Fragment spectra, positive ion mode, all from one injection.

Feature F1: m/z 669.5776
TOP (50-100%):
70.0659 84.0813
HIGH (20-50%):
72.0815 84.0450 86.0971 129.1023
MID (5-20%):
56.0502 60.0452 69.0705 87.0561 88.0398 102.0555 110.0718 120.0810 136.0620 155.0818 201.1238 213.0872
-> Small ions: 120.0810 C8H10N+, 110.0718 C5H8N3+, 102.0555 C4H8NO2+, 88.0398 C3H6NO2+, 87.0561 C3H7N2O+, 86.0971 C5H12N+, 84.0813 C5H10N+, 84.0450 C4H6NO+, 72.0815 C4H10N+, 70.0659 C4H8N+, 69.0705 C5H9+, 60.0452 C2H6NO+, 56.0502 C3H6N+. Often a marker: 110.0718 (histidine immonium), 86.0971 (leucine or isoleucine immonium), 84.0813 (lysine or pipecolate immonium); isomers are possible. Observed at 2.6 min.

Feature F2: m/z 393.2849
TOP (50-100%):
376.2595 [C21H34N3O3+ (NH3 lost)]
MID (5-20%):
57.0707 [C4H9+] 302.1859
LOW (0-5%):
126.0550 209.1289 [C11H17N2O2+] 275.1748 292.2021 [C16H26N3O2+] 293.1863 [C16H25N2O3+] 376.1928
-> [M+NH4]+ of C21H33N3O3; best candidate, uncertain: CC(C)(C)C(=O)Nc1cc(NC(=O)C(C)(C)C)cc(NC(=O)C(C)(C)C)c1. Class: Benzene and substituted derivatives. (p = 0.60). Observed at 2.8 min.
Possible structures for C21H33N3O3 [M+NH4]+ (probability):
- CC(C)(C)C(=O)Nc1cc(NC(=O)C(C)(C)C)cc(NC(=O)C(C)(C)C)c1: 60%
- not listed: 40%

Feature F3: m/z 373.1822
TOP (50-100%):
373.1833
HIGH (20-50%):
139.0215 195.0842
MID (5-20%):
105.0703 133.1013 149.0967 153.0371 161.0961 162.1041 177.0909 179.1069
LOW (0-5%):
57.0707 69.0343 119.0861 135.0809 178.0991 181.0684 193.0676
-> Small ions: 149.0967 C10H13O+, 135.0809 C9H11O+, 133.1013 C10H13+, 119.0861 C9H11+, 105.0703 C8H9+, 69.0343 C4H5O+, 57.0707 C4H9+. Ranked ion formulas (unconfirmed): C22H29O3S+ (92% of fragment height). Observed at 3.2 min.

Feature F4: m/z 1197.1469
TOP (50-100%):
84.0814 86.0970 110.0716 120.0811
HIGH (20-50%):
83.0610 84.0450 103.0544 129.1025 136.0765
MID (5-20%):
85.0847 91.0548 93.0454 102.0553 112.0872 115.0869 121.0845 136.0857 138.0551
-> Small ions: 136.0765 C8H10NO+, 120.0811 C8H10N+, 115.0869 C5H11N2O+, 112.0872 C5H10N3+, 110.0716 C5H8N3+, 103.0544 C8H7+, 102.0553 C4H8NO2+, 93.0454 C5H5N2+, 91.0548 C7H7+, 86.0970 C5H12N+, 84.0814 C5H10N+, 84.0450 C4H6NO+, 83.0610 C4H7N2+. Often a marker: 136.0765 (tyrosine immonium), 120.0811 (phenylalanine immonium), 110.0716 (histidine immonium); isomers are possible. Observed at 6.0 min.

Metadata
Source: Mus musculus
Instrument: Q Exactive Plus
Preparation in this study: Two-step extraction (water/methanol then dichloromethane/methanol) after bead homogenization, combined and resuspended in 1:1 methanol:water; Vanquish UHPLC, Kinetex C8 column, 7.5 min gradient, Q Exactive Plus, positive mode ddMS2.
Material: lung tissue
Health: healthy
Extract: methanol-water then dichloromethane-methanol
Treatment: uninfected control
Method: C8 reverse phase, positive polarity, ddMS2, Q Exactive Plus
Latitude and longitude as deposited: 35.19 N, 97.44 W
Data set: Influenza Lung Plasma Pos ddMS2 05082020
